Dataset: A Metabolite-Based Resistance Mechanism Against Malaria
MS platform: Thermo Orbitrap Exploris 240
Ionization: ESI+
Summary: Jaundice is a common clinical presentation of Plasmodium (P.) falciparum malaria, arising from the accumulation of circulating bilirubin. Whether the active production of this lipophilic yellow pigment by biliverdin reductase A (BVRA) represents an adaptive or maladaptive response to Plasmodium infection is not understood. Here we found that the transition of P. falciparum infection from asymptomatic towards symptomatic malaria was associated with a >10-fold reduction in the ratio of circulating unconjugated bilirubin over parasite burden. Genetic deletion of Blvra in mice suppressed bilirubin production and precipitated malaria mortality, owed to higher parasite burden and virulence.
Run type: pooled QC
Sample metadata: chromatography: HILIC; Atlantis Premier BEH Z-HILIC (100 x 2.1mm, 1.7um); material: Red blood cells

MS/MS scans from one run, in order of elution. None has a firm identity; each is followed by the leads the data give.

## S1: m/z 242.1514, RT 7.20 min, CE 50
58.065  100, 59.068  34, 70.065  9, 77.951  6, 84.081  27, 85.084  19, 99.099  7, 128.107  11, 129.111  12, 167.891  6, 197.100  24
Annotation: Fragments with one fitting formula: 128.107 C7H14NO+, 84.081 C5H10N+, 70.065 C4H8N+, 58.065 C3H8N+. Commonly read as 84.081 (lysine or pipecolate immonium), though other structures fit. The spectrum may be mixed.

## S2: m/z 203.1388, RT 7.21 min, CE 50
58.065  20 C3H8N+ (C6H11NO3 lost), 72.081  13 C4H10N+ (C5H9NO3 lost), 84.081  29 C5H10N+ (C4H9NO3 lost), 100.076  59 C5H10NO+ (C4H9NO2 lost), 112.112  100 C7H14N+ (C2H5NO3 lost), 129.139  52 C7H17N2+ (C2H2O3 lost), 176.021  7, 203.138  9 C9H19N2O3+ precursor
Annotation: Tentatively N-Acetylisoputreanine, CC(=O)NCCCNCCCC(=O)O (C9H18N2O3, [M+H]+). Likely class: Carboxylic acids and derivatives. The spectrum may be mixed.
Ranked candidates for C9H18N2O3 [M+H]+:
  N-Acetylisoputreanine, CC(=O)NCCCNCCCC(=O)O 0.56
  something else 0.44

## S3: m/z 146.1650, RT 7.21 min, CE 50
43.018  17, 45.033  8, 58.065  17 C3H8N+ (C4H12N2 lost), 60.081  42 C3H10N+ (C4H10N2 lost), 72.081  100 C4H10N+ (piece *CCCCN), 86.097  8 C5H12N+ (C2H8N2 lost), 87.044  71, 112.112  17, 114.030  6, 129.139  8 C7H17N2+ (NH3 lost), 146.166  12 C7H20N3+ precursor
Annotation: Likely spermidine, NCCCCNCCCN (C7H19N3, [M+H]+). The spectrum may be mixed.
Ranked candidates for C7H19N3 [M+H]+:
  spermidine, NCCCCNCCCN 0.74
  something else 0.26

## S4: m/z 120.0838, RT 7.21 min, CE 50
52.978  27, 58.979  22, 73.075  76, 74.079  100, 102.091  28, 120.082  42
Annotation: Neutral losses: CH2O2 to 74.079.

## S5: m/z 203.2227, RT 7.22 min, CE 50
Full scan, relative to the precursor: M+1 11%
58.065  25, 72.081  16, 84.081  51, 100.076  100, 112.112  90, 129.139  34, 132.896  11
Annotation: Likely Spermine, NCCCNCCCCNCCCN (C10H26N4, [M+H]+).

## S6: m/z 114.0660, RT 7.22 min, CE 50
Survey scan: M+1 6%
43.018  11 C2H3O+ (C2H5N3 lost), 44.049  99 C2H6N+ (C2H2N2O lost), 55.054  7, 58.065  9 C3H8N+ (CN2O lost), 60.964  8, 72.081  21, 86.060  9, 114.066  100 C4H8N3O+ precursor
Annotation: Likely Creatinine, CN1CC(=O)NC1=N (C4H7N3O, [M+H]+). Likely class: Carboxylic acids and derivatives.
Ranked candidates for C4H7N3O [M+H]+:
  Creatinine, CN1CC(=O)NC1=N 0.86
  something else 0.14

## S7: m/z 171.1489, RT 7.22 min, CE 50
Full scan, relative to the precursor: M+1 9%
45.945  22, 46.065  100 C2H8N+ (C7H11NO lost), 72.045  66 C3H6NO+ (C6H13N lost), 89.071  41 C3H9N2O+ (C6H10 lost), 143.956  25, 171.150  45 C9H19N2O+ precursor
Annotation: C9H19N2O+; most likely C9H18N2O as [M+H]+. No structure assigned. Likely class: Organic carbonic acids and derivatives.
Ranked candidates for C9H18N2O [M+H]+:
  3-Cyclohexyl-1,1-dimethylurea, CN(C)C(=O)NC1CCCCC1 0.15
  something else 0.85

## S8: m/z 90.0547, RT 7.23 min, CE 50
40.996  8, 44.049  100 C2H6N+ (CH2O2 lost), 56.958  9, 58.919  8, 72.081  57
Annotation: C3H8NO2+; most likely C3H7NO2 as [M+H]+. No structure assigned.
Ranked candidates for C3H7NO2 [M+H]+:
  beta-Alanine, NCCC(=O)O 0.34
  Sarcosine, CNCC(=O)O 0.03
  something else 0.63

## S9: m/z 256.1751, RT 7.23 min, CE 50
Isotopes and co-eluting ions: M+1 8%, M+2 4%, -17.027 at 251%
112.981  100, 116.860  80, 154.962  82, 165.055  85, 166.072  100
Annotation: Tentative composition C10H26NO6+. Another ion of the same compound would help confirm this. Much of the strong signal is not assigned to this ion.

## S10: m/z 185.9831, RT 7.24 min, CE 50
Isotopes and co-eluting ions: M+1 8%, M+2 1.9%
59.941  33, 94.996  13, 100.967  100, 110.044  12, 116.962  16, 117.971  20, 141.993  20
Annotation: Reads as inorganic or metal-containing ion.

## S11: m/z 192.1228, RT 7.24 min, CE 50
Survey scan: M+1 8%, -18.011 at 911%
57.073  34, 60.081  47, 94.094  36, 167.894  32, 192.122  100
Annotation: Composition C8H18NO4+; not identified further.

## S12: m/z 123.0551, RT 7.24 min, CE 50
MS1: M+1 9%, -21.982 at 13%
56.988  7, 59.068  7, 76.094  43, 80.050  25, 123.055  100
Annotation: Tentative composition C6H7N2O+. May be an in-source fragment.

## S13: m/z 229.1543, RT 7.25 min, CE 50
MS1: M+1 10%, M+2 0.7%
55.018  2, 58.065  8 C3H8N+ (C8H13NO3 lost), 59.073  2, 60.081  9 C3H10N+ (C8H11NO3 lost), 68.050  1, 70.065  41 C4H8N+ (C7H13NO3 lost), 96.081  2 C6H10N+ (C5H11NO3 lost), 114.055  4 C5H8NO2+ (C6H13NO lost), 114.092  2 C6H12NO+ (C5H9NO2 lost), 116.071  1, 124.076  4 C7H10NO+ (C4H11NO2 lost), 142.086  36 C7H12NO2+ (C4H9NO lost), 170.081  1, 229.155  100 C11H21N2O3+ precursor
Annotation: Tentatively Tmap, CC(C(=O)N1CCCC1C(=O)[O-])[N+](C)(C)C (C11H21N2O3, [M]+). Likely class: Carboxylic acids and derivatives.
Ranked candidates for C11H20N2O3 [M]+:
  Tmap, CC(C(=O)N1CCCC1C(=O)[O-])[N+](C)(C)C 0.70
  something else 0.30

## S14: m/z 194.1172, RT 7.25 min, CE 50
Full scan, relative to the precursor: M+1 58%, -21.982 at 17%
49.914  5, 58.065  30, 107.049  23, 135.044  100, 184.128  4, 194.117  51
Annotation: Neutral losses: C3H9N to 135.044. Fragments with one fitting formula: 107.049 C7H7O+, 58.065 C3H8N+.

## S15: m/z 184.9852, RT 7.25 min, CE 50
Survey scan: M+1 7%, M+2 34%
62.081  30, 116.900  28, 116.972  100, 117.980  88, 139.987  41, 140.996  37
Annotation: Reads as inorganic or metal-containing ion.

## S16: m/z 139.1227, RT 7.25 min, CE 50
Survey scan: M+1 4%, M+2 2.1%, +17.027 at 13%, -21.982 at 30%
42.034  5 C2H4N+ (C6H11N lost), 70.065  5 C4H8N+ (C4H7N lost), 92.110  15, 97.076  3 C5H9N2+ (C3H6 lost), 98.096  11 C6H12N+ (C2H3N lost), 111.091  11 C6H11N2+ (C2H4 lost), 121.040  6, 124.100  3, 139.123  100 C8H15N2+ precursor
Annotation: Composition C8H15N2+; not identified further.

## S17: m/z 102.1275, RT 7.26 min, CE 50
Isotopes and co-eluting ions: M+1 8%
46.065  11 C2H8N+ (C4H8 lost), 55.016  6, 74.096  16 C4H12N+ (C2H4 lost), 102.128  100 C6H16N+ precursor
Annotation: Tentatively Triethylamine, CCN(CC)CC (C6H15N, [M+H]+). Likely class: Organonitrogen compounds.
Ranked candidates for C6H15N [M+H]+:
  Triethylamine, CCN(CC)CC 0.51
  hexylamine, CCCCCCN 0.08
  something else 0.41

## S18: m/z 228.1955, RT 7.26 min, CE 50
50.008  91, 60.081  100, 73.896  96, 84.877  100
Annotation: Composition C13H26NO2+; not identified further. The spectrum may be mixed.

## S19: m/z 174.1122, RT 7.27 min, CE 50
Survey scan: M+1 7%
58.065  12 C3H8N+ (C5H8O3 lost), 59.927  4, 65.057  4, 89.094  4, 114.091  25 C6H12NO+ (C2H4O2 lost), 174.112  100 C8H16NO3+ precursor
Annotation: C8H16NO3+; most likely C8H15NO3 as [M+H]+. No structure assigned.
Ranked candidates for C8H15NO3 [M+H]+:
  6-Acetamidohexanoic acid, CC(=O)NCCCCCC(=O)O 0.34
  something else 0.66

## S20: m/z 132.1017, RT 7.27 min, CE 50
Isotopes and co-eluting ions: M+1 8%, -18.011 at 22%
44.049  7 C2H6N+ (C4H8O2 lost), 58.065  2, 69.070  9 C5H9+ (CH5NO2 lost), 86.096  100 C5H12N+ (CH2O2 lost), 132.102  4 C6H14NO2+ precursor
Annotation: [M+H]+ of C6H13NO2; probably Leucine, CC(C)CC(N)C(=O)O or a near isomer. Likely class: Carboxylic acids and derivatives.
Ranked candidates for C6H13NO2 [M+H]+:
  Leucine, CC(C)CC(N)C(=O)O 0.82
  something else 0.18

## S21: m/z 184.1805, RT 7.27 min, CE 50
48.967  38, 70.065  46 C4H8N+ (C6H14N2 lost), 72.081  100 C4H10N+ (C6H12N2 lost), 113.108  48 C6H13N2+ (C4H9N lost)
Annotation: C10H22N3+; most likely C10H21N3 as [M+H]+. No structure assigned. The spectrum may be mixed.
Ranked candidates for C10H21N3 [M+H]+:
  CN(C)CCN(C)C1C=CNCC1 (in silico) 0.10
  3-(4-cyclopropylpiperazin-1-yl)propan-1-amine, NCCCN1CCN(C2CC2)CC1 0.04
  something else 0.86

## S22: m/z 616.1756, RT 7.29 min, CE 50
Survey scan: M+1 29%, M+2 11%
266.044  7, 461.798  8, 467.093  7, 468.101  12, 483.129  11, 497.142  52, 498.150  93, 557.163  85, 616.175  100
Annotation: Candidate ion formulas, none certain: C28H30N3O13+, score 0.19.

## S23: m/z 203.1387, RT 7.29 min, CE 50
58.065  14 C3H8N+ (C6H11NO3 lost), 72.081  11 C4H10N+ (C5H9NO3 lost), 84.081  40 C5H10N+ (C4H9NO3 lost), 94.974  10, 100.075  53 C5H10NO+ (C4H9NO2 lost), 112.112  100 C7H14N+ (C2H5NO3 lost), 129.139  55 C7H17N2+ (C2H2O3 lost)
Annotation: Tentatively N-Acetylisoputreanine, CC(=O)NCCCNCCCC(=O)O (C9H18N2O3, [M+H]+). Likely class: Carboxylic acids and derivatives. The spectrum may be mixed.
Ranked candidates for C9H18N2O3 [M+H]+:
  N-Acetylisoputreanine, CC(=O)NCCCNCCCC(=O)O 0.55
  something else 0.45

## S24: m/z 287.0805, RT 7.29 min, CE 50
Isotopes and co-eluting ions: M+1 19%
97.005  73 CH6O3P+ (C8H15O3P lost), 111.020  46 C2H8O3P+ (C7H13O3P lost), 177.067  100 C7H14O3P+ (C2H7O3P lost), 180.079  46, 189.798  51, 234.864  43
Annotation: Tentatively CCC1(COP(C)(=O)OC)COP(C)(=O)OC1 (C9H20O6P2, [M+H]+). This scan alone may not settle the call.
Ranked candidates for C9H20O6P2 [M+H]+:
  CCC1(COP(C)(=O)OC)COP(C)(=O)OC1 0.51
  something else 0.49

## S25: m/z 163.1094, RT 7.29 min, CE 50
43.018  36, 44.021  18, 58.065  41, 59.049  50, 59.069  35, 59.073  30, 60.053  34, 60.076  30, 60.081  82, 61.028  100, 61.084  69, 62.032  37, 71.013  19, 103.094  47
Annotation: Fragments with one fitting formula: 61.028 C2H5O2+, 60.081 C3H10N+, 59.049 C3H7O+, 58.065 C3H8N+, 43.018 C2H3O+. The spectrum may be mixed.

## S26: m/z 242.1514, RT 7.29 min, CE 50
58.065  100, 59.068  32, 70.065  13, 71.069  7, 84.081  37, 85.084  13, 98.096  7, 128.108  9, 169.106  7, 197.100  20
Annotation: Fragments with one fitting formula: 98.096 C6H12N+, 84.081 C5H10N+, 70.065 C4H8N+, 58.065 C3H8N+. Commonly read as 84.081 (lysine or pipecolate immonium), though other structures fit. The spectrum may be mixed.

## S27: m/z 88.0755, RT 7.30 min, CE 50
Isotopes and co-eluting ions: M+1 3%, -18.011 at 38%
43.018  29 C2H3O+ (C2H7N lost), 48.923  9, 70.065  68 C4H8N+ (H2O lost), 88.076  100 C4H10NO+ precursor
Annotation: C4H10NO+; most likely C4H9NO as [M+H]+. No structure assigned.
Ranked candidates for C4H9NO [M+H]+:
  2-(1-Aziridinyl)ethanol, OCCN1CC1 0.12
  something else 0.88

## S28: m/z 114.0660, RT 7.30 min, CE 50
43.018  9 C2H3O+ (C2H5N3 lost), 44.049  100 C2H6N+ (C2H2N2O lost), 55.054  7, 58.065  7 C3H8N+ (CN2O lost), 72.060  7, 72.081  28, 114.066  93 C4H8N3O+ precursor
Annotation: Likely Creatinine, CN1CC(=O)NC1=N (C4H7N3O, [M+H]+). Likely class: Carboxylic acids and derivatives.
Ranked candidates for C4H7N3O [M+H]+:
  Creatinine, CN1CC(=O)NC1=N 0.86
  something else 0.14

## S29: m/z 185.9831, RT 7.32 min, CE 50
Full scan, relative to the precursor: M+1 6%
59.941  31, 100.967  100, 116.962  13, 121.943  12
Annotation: Reads as inorganic or metal-containing ion. This scan alone may not settle the call.
